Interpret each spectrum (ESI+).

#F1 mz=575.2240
<365.135, 1000>
<366.137, 542>
<337.102, 506> [C18H18NaO5+]
<365.096, 314> [C19H18NaO6+]
<261.112, 253>
<366.089, 211>
<177.114, 144>
<226.172, 141>
<107.041, 138>
<224.994, 134>
<367.199, 131>
<369.232, 121>
<201.115, 112>
<267.111, 105>
<345.196, 101>
<165.119, 94>
<275.136, 94>
<193.104, 92>
ID: Tentative composition C31H36NaO9+. A better scan would help confirm this. (p = 0.71). RT = 3.6 min

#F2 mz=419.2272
<401.216, 1000> [C20H33O8+ loss of H2O]
<227.128, 694> [C12H19O4+]
<213.112, 660> [C11H17O4+]
<245.135, 326>
<231.119, 311>
<402.230, 156>
<383.198, 141>
<189.108, 133>
<402.201, 103>
<227.088, 83> [C18H11+]
<245.099, 79>
<214.104, 75>
<246.141, 75>
<111.078, 53>
<157.087, 52> [C8H13O3+]
<403.185, 47>
<258.107, 47>
<163.070, 46>
ID: Tentative composition C20H35O9+. RT = 4.1 min

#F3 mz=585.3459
<215.126, 1000> [C11H19O4+]
<567.331, 223>
<585.355, 147> [C27H53O13+ precursor]
<303.157, 91> [C18H23O4+]
<216.130, 80>
<177.114, 66> [C8H17O4+]
<259.131, 65> [C16H19O3+]
<337.108, 60>
<259.152, 59> [C13H23O5+]
<216.097, 55>
<197.123, 54>
<479.257, 54>
<568.324, 47>
<186.106, 41>
<238.019, 41>
ID: Tentative composition C27H53O13+. This ion alone may not settle the call. (p = 0.75). RT = 3.9 min

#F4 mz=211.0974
<149.060, 1000> [C9H9O2+ loss of C2H6O2]
<105.034, 512> [C7H5O+]
<149.040, 154>
<99.044, 78> [C5H7O2+]
<124.115, 65>
<100.077, 58>
<209.188, 55>
<114.079, 50>
<91.057, 42>
<177.104, 41>
ID: Tentative composition C11H15O4+. (p = 0.58). RT = 3.9 min.
Candidates for C11H14O4 [M+H]+, with the chance of each: 0.38 2-(2-Hydroxyethoxy)ethyl benzoate, O=C(OCCOCCO)c1ccccc1; 0.62 not listed

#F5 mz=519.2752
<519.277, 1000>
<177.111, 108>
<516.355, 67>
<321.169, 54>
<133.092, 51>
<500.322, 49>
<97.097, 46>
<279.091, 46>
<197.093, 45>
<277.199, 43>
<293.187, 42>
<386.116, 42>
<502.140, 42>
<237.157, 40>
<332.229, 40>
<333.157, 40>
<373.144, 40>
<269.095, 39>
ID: Tentative composition C23H44NaO11+. This ion alone may not settle the call. RT = 3.8 min

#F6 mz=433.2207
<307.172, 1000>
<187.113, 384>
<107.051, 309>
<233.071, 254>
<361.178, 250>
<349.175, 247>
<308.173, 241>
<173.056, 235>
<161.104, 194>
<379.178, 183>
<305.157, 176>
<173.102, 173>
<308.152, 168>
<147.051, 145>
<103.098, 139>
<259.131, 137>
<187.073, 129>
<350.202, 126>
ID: Composition C24H33O7+; not identified further. A better scan would help confirm this. RT = 3.6 min

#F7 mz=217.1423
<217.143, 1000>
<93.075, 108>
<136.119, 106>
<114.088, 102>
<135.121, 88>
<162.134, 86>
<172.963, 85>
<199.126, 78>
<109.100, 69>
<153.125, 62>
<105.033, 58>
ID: Tentative composition C11H21O4+. A better scan would help confirm this. RT = 3.9 min

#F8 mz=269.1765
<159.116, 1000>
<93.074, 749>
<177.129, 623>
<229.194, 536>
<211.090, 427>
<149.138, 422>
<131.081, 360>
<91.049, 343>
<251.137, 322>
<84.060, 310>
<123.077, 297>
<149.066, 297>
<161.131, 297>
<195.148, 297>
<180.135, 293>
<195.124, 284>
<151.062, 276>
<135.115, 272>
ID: Tentative composition C15H25O4+. A better scan would help confirm this. RT = 3.9 min

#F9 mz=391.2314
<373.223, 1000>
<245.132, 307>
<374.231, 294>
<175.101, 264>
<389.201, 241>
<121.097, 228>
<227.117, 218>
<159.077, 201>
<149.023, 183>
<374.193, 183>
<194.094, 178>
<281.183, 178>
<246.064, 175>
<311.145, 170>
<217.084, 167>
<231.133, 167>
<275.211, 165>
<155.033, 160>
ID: Composition C19H35O8+; not identified further. A better scan would help confirm this. Some main peaks are unassigned, so the spectrum may be mixed. RT = 3.9 min

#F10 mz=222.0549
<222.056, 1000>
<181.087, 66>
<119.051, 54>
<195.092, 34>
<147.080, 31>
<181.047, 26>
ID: Tentative composition C9H13NNaO2S+. This ion alone may not settle the call. RT = 3.8 min

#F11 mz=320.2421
<170.153, 1000> [C10H20NO+]
<320.241, 254> [C16H34NO5+ precursor]
<171.158, 125>
ID: Tentatively N-[2-[2-[2-(2-hydroxyethoxy)ethoxy]ethoxy]ethyl]octanamide, CCCCCCCC(=O)NCCOCCOCCOCCO (C16H33NO5, [M+H]+). Likely class: Carboxylic acids and derivatives. (p = 0.60). RT = 3.9 min.
Candidates for C16H33NO5 [M+H]+, with the chance of each: 0.60 N-[2-[2-[2-(2-hydroxyethoxy)ethoxy]ethoxy]ethyl]octanamide, CCCCCCCC(=O)NCCOCCOCCOCCO; 0.40 not listed

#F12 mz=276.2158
<170.153, 1000> [C10H20NO+]
<276.219, 318> [C14H30NO4+ precursor]
<171.157, 115>
<150.109, 49>
ID: C14H30NO4+; most likely C14H29NO4 as [M+H]+. No structure assigned. A better scan would help confirm this. (p = 0.73). RT = 3.9 min.
Candidates for C14H29NO4 [M+H]+, with the chance of each: 0.11 N-[2-[2-(2-hydroxyethoxy)ethoxy]ethyl]octanamide, CCCCCCCC(=O)NCCOCCOCCO; 0.89 not listed

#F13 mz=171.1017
<171.102, 1000> [C9H15O3+ precursor]
<101.029, 212>
<111.045, 183> [C6H7O2+ loss of C3H8O]
<99.042, 168> [C5H7O2+ loss of C4H8O]
<107.080, 144>
<125.097, 92> [C8H13O+ loss of CH2O2]
<93.071, 77> [C7H9+ loss of C2H6O3]
<153.091, 70> [C9H13O2+ loss of H2O]
<119.033, 47>
<81.071, 43> [C6H9+ loss of C3H6O3]
<91.058, 42>
<95.086, 34> [C7H11+ loss of C2H4O3]
<116.047, 33>
<135.076, 30>
<111.019, 28>
<109.056, 26>
<115.038, 24> [C5H7O3+ loss of C4H8]
<112.050, 22>
ID: C9H15O3+; most likely C9H14O3 as [M+H]+. No structure assigned. (p = 0.79). RT = 4.1 min

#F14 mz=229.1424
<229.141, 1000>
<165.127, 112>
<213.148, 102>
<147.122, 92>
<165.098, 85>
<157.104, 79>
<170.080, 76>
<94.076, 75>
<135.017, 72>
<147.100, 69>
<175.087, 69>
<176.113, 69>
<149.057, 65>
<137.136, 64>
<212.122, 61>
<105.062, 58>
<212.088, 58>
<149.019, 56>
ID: Tentative composition C12H21O4+. A better scan would help confirm this. RT = 3.8 min

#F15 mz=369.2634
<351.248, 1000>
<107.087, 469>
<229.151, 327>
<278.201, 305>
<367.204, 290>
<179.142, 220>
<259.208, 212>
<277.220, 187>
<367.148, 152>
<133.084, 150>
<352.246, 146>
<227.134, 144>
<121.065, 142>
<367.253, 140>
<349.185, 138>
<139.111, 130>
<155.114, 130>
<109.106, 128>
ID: Tentative composition C21H37O5+. A better scan would help confirm this. RT = 4.0 min

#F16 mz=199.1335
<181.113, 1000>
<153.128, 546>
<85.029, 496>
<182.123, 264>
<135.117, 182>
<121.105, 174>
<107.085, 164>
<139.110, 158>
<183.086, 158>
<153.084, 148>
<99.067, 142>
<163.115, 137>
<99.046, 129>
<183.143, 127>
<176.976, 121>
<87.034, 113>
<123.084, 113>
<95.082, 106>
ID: Precursor loses CH2O2 to 153.128, CH2O2 + H2O to 135.117. Fragments with one fitting formula: 99.046 C5H7O2+, 85.029 C4H5O2+. RT = 3.7 min

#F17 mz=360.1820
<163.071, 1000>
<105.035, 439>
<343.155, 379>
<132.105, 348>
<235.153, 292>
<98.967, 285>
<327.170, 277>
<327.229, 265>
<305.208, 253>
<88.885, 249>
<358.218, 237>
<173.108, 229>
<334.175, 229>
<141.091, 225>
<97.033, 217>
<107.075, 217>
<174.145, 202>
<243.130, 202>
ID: Composition C20H26NO5+; not identified further. A better scan would help confirm this. Some main peaks are unassigned, so the spectrum may be mixed. RT = 3.6 min

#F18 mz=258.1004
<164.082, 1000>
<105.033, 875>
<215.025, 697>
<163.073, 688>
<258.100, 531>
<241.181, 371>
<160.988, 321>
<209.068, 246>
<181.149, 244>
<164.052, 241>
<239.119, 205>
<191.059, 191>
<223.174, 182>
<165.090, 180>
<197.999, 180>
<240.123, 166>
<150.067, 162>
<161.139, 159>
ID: Unassigned. RT = 4.1 min

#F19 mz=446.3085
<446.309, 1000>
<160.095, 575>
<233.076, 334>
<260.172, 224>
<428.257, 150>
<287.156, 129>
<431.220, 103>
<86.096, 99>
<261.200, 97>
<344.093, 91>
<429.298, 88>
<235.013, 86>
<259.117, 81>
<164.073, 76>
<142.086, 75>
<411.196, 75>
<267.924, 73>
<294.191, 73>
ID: Fragments with one fitting formula: 86.096 C5H12N+. RT = 3.8 min

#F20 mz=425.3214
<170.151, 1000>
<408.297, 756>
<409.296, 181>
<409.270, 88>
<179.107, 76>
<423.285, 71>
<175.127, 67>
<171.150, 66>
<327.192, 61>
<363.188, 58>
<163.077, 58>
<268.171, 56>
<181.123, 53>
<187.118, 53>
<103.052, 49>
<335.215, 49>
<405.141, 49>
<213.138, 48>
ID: Precursor loses NH3 to 408.297. RT = 4.1 min

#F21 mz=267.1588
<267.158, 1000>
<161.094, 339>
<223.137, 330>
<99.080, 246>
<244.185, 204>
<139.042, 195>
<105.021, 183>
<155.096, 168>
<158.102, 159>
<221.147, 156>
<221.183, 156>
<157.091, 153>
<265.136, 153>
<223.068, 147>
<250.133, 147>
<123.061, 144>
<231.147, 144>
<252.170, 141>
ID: Tentative composition C15H23O4+. A better scan would help confirm this. Some main peaks are unassigned, so the spectrum may be mixed. RT = 3.8 min

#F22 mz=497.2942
<215.129, 1000> [C11H19O4+]
<479.285, 543> [C23H43O10+ loss of H2O]
<216.132, 148>
<303.170, 147>
<347.194, 106>
<497.297, 106> [C23H45O11+ precursor]
<480.278, 92>
<259.152, 88> [C13H23O5+]
<241.143, 86> [C13H21O4+]
<337.088, 84>
<133.082, 82>
<348.207, 77>
<197.108, 68>
<177.108, 53>
<391.239, 53>
<341.113, 53>
<337.112, 50>
<260.161, 48>
ID: C23H45O11+; most likely C23H44O11 as [M+H]+. No structure assigned. A better scan would help confirm this. (p = 0.88). RT = 3.8 min.
Candidates for C23H44O11 [M+H]+, with the chance of each: 0.14 O=C(O)CCCCCCCC(=O)OCCOCCOCCOCCOCCOCCOCCO (in silico); 0.86 not listed

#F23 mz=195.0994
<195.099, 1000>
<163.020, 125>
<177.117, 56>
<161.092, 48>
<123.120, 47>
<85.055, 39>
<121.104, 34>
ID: Tentative composition C11H15O3+. A better scan would help confirm this. RT = 3.7 min

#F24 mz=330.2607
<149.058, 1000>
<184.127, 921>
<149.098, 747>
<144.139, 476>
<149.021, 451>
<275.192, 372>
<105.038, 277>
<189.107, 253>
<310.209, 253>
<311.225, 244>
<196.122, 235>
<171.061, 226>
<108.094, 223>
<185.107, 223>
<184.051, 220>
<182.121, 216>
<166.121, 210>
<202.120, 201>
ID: Tentative composition C18H36NO4+. A better scan would help confirm this. Some main peaks are unassigned, so the spectrum may be mixed. RT = 3.9 min

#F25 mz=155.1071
<155.106, 1000> [C9H15O2+ precursor]
<95.086, 358> [C7H11+ loss of C2H4O2]
<109.102, 323> [C8H13+ loss of CH2O2]
<137.096, 307> [C9H13O+ loss of H2O]
<113.058, 119> [C6H9O2+ loss of C3H6]
<119.091, 109>
<99.044, 93> [C5H7O2+ loss of C4H8]
<93.070, 82> [C7H9+ loss of C2H6O2]
<96.092, 61>
<101.057, 59>
<95.043, 55>
<96.073, 49>
<110.105, 45>
<91.052, 43>
<119.068, 42>
<131.960, 41>
<85.034, 35>
<113.963, 33>
ID: C9H15O2+; most likely C9H14O2 as [M+H]+. No structure assigned. A better scan would help confirm this. (p = 0.76). RT = 3.7 min

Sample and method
Organism: Homo sapiens
Acquired on: maXis
Preparation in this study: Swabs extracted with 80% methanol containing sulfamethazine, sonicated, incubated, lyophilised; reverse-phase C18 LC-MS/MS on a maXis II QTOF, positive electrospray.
Treatment: decomposition of donor body outdoors
Method: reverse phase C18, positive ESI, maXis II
Extract: 80% methanol
Clinical group: deceased
Material: skin swab
Project: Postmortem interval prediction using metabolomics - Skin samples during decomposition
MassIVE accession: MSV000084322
